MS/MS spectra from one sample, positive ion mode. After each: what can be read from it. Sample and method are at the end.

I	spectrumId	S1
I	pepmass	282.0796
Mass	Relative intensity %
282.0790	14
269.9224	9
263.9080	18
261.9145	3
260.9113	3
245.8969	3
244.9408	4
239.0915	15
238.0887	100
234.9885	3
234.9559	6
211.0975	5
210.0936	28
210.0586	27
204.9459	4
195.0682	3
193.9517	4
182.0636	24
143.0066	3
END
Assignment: C16H12NO4+; most likely C16H11NO4 as [M+H]+. No structure assigned. This scan alone may not settle the call. (p = 0.74). Observed at 1.4 min.
Fragment ions: 282.0790: C16H12NO4+ precursor; 238.0887: C15H12NO2+ (CO2 lost); 210.0936: C14H12NO+ (C2O3 lost)

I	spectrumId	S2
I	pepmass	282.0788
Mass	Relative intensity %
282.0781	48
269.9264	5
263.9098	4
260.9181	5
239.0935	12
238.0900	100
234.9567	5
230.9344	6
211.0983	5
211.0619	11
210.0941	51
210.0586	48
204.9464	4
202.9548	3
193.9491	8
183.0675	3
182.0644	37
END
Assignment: Candidate ion formulas, none certain: C13H16NO4S+ (59% of fragment height); C11H17NNaO4S+ (64% of fragment height). Precursor loses CO2 to 238.0900. Observed at 2.4 min.

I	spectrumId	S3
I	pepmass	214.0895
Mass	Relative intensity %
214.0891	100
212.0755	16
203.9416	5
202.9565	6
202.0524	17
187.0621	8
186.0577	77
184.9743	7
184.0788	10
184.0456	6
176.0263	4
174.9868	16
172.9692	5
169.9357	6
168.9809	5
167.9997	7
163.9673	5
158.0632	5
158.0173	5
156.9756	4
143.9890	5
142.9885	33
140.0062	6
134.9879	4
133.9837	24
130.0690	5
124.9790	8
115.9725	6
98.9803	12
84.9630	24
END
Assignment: Precursor loses C2H4 to 186.0577, CH2O to 184.0788. Observed at 2.4 min.

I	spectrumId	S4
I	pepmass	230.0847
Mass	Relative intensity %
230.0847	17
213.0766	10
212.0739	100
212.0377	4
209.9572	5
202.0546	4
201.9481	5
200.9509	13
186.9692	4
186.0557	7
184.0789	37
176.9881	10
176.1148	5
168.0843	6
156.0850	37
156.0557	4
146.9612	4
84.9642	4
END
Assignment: Candidate ion formulas, none certain: C10H16NO3S+ (47% of fragment height). Top candidate: [M+H]+ of C10H15NO3S. Assuming C10H16NO3S+: peaks explained: 212.0739 C10H14NO2S+, 184.0789 C9H14NOS+, 168.0843 C9H14NS+, 156.0850 C8H14NS+. Precursor loses H2O to 212.0739, CH2O2 to 184.0789, C2H2O3 to 156.0850. Observed at 2.7 min.

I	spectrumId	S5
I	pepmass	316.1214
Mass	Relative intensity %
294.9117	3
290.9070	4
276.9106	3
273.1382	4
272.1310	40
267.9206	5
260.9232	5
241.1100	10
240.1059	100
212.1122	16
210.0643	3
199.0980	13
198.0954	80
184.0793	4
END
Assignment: Candidate ion formulas, none certain: C14H22NO5S+ (73% of fragment height). Precursor loses CO2 to 272.1310. Observed at 3.0 min.

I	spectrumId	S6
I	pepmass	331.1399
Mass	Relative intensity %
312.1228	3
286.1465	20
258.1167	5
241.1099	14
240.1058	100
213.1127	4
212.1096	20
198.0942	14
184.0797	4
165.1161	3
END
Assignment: Best ion formula, uncertain: C18H20NO5+. What was isolated is the M+1 isotope of that ion. Observed at 3.2 min.

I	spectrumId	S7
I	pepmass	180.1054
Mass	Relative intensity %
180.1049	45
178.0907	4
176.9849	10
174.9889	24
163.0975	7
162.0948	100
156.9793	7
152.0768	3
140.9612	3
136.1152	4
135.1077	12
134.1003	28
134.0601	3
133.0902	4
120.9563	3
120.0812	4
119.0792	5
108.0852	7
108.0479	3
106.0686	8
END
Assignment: Candidate ion formulas, none certain: C7H18NO2S+ (38% of fragment height). Precursor loses H2O to 162.0948, CH2O2 to 134.1003. Observed at 3.4 min.

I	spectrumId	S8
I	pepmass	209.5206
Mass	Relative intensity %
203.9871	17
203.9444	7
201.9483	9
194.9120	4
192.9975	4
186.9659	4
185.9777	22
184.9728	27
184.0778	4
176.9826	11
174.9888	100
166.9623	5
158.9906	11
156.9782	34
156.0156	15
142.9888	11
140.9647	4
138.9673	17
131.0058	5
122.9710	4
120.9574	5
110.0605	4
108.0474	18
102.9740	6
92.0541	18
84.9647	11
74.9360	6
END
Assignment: Likely inorganic or metal-containing ion. (p = 0.80). Observed at 3.5 min.

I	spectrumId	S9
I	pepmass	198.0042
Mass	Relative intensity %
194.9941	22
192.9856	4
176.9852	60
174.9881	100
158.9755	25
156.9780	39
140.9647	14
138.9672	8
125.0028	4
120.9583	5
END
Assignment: Likely inorganic or metal-containing ion. (p = 0.80). Observed at 3.8 min.

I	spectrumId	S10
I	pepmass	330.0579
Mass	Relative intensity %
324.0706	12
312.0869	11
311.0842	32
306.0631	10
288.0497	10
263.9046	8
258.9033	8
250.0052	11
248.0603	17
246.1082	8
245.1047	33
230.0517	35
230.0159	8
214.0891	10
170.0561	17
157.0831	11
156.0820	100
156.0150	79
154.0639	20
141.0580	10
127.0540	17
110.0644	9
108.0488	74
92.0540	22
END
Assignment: Precursor loses C2H2O to 288.0497. Observed at 4.1 min.

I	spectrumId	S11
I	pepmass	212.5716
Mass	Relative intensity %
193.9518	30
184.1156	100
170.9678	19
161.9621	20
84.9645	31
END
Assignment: Likely inorganic or metal-containing ion. (p = 0.80). Observed at 5.9 min.

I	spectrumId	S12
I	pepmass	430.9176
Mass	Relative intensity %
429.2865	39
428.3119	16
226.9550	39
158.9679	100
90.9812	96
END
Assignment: Reads as salt cluster ion (C6H6O12Na7+). (p = 0.84). Observed at 11.0 min.

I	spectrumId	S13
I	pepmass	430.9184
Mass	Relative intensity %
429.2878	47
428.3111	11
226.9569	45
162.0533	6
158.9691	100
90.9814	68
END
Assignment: Reads as salt cluster ion (C6H6O12Na7+). (p = 0.84). Observed at 11.6 min.

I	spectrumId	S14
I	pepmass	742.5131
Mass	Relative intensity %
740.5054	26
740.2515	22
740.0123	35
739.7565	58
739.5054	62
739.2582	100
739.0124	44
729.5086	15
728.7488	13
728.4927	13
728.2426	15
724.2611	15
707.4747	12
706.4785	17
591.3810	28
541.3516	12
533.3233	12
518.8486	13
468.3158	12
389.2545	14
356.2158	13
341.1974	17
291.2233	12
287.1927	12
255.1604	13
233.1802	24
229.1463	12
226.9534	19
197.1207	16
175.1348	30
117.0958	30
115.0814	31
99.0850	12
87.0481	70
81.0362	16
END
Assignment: Best ion formula, uncertain: C40H72NO11+. Some main peaks are unassigned, so the spectrum may be mixed. Observed at 11.8 min.

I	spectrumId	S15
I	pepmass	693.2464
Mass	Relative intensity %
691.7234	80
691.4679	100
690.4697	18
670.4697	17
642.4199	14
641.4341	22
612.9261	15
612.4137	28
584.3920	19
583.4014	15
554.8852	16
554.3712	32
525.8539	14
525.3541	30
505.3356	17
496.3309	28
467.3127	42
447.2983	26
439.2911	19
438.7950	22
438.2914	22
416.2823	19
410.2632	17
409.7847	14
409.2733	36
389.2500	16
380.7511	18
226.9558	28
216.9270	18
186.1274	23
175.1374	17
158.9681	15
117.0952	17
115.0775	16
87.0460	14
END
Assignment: Unknown. Observed at 11.8 min.

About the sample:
Mass spectrometer: impact
Run type: pooled QC
Method: LC-MS C18 positive ESI, maXis Impact
